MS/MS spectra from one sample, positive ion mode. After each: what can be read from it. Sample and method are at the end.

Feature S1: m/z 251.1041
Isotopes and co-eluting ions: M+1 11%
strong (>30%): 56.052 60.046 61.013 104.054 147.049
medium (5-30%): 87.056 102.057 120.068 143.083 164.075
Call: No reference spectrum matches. Formula: undetermined. Small ions: 102.057 C4H8NO2+, 87.056 C3H7N2O+. Retention 0.8 min.

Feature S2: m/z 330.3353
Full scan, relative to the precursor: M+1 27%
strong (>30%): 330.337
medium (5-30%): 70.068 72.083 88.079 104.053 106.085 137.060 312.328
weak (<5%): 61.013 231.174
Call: Ion C20H44NO2+, likely [M+H]+ of C20H43NO2; structure open. Retention 0.8 min.

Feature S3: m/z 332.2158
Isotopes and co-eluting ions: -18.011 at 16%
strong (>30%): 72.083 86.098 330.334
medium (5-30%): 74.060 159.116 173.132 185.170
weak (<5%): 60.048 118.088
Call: Tentative composition C15H30N3O5+. This spectrum alone may not be enough to confirm it. Retention 0.8 min.
Peaks:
- m/z 118.088 C5H12NO2+
- m/z 86.098 C5H12N+
- m/z 74.060 C3H8NO+
- m/z 72.083 C4H10N+

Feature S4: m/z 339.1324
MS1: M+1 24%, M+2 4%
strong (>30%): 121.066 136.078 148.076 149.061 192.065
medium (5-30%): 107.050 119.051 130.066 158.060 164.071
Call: Tentatively O=C1NC(CO)C(c2ccc(O)cc2)OC1c1c[nH]c2ccccc12 or a related isomer (C19H18N2O4, [M+H]+). Retention 0.8 min.
Ranked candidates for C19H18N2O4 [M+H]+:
- O=C1NC(CO)C(c2ccc(O)cc2)OC1c1c[nH]c2ccccc12 (0.35)
- other (0.65)
Peaks:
- m/z 164.071 C9H10NO2+
- m/z 158.060 C10H8NO+
- m/z 149.061 C9H9O2+
- m/z 148.076 C9H10NO+
- m/z 136.078 C8H10NO+
- m/z 130.066 C9H8N+
- m/z 121.066 C8H9O+
- m/z 119.051 C8H7O+
- m/z 107.050 C7H7O+

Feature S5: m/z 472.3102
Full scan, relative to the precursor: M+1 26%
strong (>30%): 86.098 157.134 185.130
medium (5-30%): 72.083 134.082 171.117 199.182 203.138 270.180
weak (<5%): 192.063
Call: Tentative composition C22H42N5O6+. This spectrum alone may not be enough to confirm it. Retention 0.8 min.
Peaks:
- m/z 270.180 C8H24N5O5+
- m/z 199.182 C11H23N2O+
- m/z 192.063 C5H10N3O5+
- m/z 185.130 C9H17N2O2+
- m/z 171.117 C13H15+
- m/z 134.082 C5H12NO3+
- m/z 86.098 C5H12N+
- m/z 72.083 C4H10N+

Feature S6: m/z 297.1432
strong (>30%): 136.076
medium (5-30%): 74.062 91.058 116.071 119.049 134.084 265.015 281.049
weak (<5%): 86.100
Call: Tentative composition C14H21N2O5+. This spectrum alone may not be enough to confirm it. Retention 0.8 min.
Peaks:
- m/z 136.076 C8H10NO+
- m/z 134.084 C5H12NO3+
- m/z 119.049 C8H7O+
- m/z 116.071 C5H10NO2+

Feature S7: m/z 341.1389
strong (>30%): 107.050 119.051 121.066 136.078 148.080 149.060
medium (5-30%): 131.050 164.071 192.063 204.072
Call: Tentative composition C19H19N2O4+. The selected precursor is its M+2 isotope peak. Retention 0.8 min.

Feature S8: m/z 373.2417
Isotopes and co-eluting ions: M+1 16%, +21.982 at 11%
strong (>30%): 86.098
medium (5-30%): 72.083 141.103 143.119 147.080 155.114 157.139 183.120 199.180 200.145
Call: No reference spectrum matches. Formula: undetermined. Small ions: 86.098 C5H12N+, 72.083 C4H10N+. Retention 0.8 min.

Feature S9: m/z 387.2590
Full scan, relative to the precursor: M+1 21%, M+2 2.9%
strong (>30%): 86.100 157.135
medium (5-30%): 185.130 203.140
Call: Ion C18H35N4O5+, likely [M+H]+ of C18H34N4O5; structure open. Some main peaks are unassigned, so the spectrum may be mixed. Retention 0.8 min.

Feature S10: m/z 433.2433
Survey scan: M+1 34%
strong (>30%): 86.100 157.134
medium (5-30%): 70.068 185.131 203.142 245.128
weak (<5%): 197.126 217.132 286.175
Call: Tentative composition C22H33N4O5+. This spectrum alone may not be enough to confirm it. Some main peaks are unassigned, so the spectrum may be mixed. Retention 0.8 min.

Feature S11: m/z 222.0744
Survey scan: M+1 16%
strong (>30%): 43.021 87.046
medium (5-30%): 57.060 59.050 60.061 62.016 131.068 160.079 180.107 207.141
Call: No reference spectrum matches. Formula: undetermined. Small ions: 59.050 C3H7O+. Retention 0.8 min.

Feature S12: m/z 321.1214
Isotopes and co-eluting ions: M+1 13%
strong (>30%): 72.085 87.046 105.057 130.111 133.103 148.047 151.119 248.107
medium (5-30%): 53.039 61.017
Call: Tentative composition C19H17N2O3+. Another ion of the same compound would help confirm this. Retention 0.8 min.

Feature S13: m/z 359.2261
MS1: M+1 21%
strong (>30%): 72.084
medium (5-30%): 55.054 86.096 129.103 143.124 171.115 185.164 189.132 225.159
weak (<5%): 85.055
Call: Tentative composition C16H31N4O5+. This spectrum alone may not be enough to confirm it. Some main peaks are unassigned, so the spectrum may be mixed. Retention 0.8 min.

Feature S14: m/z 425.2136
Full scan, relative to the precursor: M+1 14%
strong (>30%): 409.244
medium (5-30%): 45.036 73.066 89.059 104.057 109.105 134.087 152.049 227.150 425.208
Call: The ion is C18H34KN4O5+. Another ion of the same compound would help confirm this. Some main peaks are unassigned, so the spectrum may be mixed. Retention 0.8 min.

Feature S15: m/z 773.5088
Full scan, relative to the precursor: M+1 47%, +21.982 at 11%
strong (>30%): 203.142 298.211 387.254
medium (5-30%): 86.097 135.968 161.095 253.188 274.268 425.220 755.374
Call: Ion C36H69N8O10+, likely [2M+H]+ of C18H34N4O5; structure open. Another ion of the same compound would help confirm this. Retention 0.8 min.
Peaks:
- m/z 298.211 C10H28N5O5+
- m/z 203.142 C9H19N2O3+
- m/z 86.097 C5H12N+

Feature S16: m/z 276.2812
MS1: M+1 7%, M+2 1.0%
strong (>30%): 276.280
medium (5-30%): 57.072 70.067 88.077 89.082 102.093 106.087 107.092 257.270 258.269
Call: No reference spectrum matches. Formula: undetermined. Small ions: 70.067 C4H8N+. Retention 0.8 min.

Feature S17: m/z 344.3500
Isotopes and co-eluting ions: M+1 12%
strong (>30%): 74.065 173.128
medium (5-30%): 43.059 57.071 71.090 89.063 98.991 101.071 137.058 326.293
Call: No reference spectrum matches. Formula: undetermined. Small ions: 101.071 C4H9N2O+, 57.071 C4H9+. Retention 0.8 min.

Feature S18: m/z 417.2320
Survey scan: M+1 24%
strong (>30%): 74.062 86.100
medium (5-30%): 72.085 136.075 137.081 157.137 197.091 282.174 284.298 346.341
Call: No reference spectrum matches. Formula: undetermined. Retention 0.8 min.

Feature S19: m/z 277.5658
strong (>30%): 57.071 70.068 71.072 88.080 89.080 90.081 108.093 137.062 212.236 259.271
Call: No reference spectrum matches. Formula: undetermined. Small ions: 57.071 C4H9+. Retention 0.8 min.

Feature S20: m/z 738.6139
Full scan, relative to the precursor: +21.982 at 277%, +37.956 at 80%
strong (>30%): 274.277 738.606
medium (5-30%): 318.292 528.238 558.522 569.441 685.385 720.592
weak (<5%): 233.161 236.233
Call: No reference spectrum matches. Candidate ion formulas, none certain: C44H85NO5P+, score 0.10. Retention 0.8 min.

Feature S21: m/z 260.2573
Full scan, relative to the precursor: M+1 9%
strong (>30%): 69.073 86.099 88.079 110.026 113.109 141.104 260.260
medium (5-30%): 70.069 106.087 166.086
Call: The ion is C15H34NO2+. Some main peaks are unassigned, so the spectrum may be mixed. Retention 0.9 min.

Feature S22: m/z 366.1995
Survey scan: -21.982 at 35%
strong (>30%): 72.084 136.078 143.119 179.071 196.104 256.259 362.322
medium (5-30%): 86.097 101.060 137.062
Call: Tentative composition C18H28N3O5+. Retention 0.9 min.
Peaks:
- m/z 179.071 C10H11O3+
- m/z 143.119 C7H15N2O+
- m/z 137.062 C8H9O2+
- m/z 136.078 C8H10NO+
- m/z 101.060 C5H9O2+
- m/z 86.097 C5H12N+

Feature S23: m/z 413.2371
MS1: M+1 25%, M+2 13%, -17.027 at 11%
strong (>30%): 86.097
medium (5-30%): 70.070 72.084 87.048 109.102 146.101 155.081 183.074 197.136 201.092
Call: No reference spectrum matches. Formula: undetermined. Small ions: 109.102 C8H13+, 86.097 C5H12N+. Retention 0.9 min.

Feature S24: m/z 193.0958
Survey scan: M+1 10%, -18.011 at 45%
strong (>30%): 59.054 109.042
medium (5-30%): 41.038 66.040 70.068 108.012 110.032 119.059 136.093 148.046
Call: Tentative composition C8H14N2NaO2+. Another ion of the same compound would help confirm this. Some main peaks are unassigned, so the spectrum may be mixed. Retention 0.9 min.

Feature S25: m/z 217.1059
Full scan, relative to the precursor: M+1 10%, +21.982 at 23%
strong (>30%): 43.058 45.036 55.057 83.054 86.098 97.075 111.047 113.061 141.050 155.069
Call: Tentative composition C10H17O5+. Some main peaks are unassigned, so the spectrum may be mixed. Retention 0.9 min.

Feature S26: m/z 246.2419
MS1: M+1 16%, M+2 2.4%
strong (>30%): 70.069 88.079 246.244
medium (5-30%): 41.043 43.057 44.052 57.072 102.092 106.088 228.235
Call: Tentative composition C14H32NO2+. This spectrum alone may not be enough to confirm it. Retention 0.9 min.

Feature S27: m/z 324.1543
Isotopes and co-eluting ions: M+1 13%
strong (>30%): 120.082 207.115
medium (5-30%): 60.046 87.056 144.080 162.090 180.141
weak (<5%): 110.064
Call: Tentatively Ser-Phe-Ala, CC(NC(=O)C(Cc1ccccc1)NC(=O)C(N)CO)C(=O)O or a related isomer (C15H21N3O5, [M+H]+). Retention 0.9 min.
Ranked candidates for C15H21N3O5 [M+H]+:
- Ser-Phe-Ala, CC(NC(=O)C(Cc1ccccc1)NC(=O)C(N)CO)C(=O)O (0.38)
- other (0.62)
Peaks:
- m/z 207.115 C11H15N2O2+
- m/z 180.141 C11H18NO+
- m/z 120.082 C8H10N+
- m/z 87.056 C3H7N2O+

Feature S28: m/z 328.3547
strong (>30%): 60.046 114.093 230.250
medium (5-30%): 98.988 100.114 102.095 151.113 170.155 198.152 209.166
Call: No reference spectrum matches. Formula: undetermined. Small ions: 100.114 C6H14N+. Retention 0.9 min.

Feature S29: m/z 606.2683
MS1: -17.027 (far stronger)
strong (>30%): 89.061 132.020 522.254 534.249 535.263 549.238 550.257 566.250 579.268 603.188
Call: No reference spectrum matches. Formula: undetermined. Mass differences fit HCN to 579.268. Small ions: 89.061 C4H9O2+. Retention 0.9 min.

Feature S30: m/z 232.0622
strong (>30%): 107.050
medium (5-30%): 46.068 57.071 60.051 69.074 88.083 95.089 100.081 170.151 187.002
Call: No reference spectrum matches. Candidate ion formulas, none certain: C9H14NO4S+, score 0.18. Retention 0.9 min.

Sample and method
Source: Haliotis discus hannai
Acquired on: ABI Sciex 5600 TripleTOF
Treatment: 31 °C acute heat for 3 hours
Acclimation: 30 °C for 62 days
Method: positive ion mode, HILIC
Material: hepatopancreas
Run details: heat exposure: group H exposure to 31°C for 3hours; chromatography: HILIC; Acquity UPLC BEH Amide (100 x 2.1mm, 1.7µm)
Dataset: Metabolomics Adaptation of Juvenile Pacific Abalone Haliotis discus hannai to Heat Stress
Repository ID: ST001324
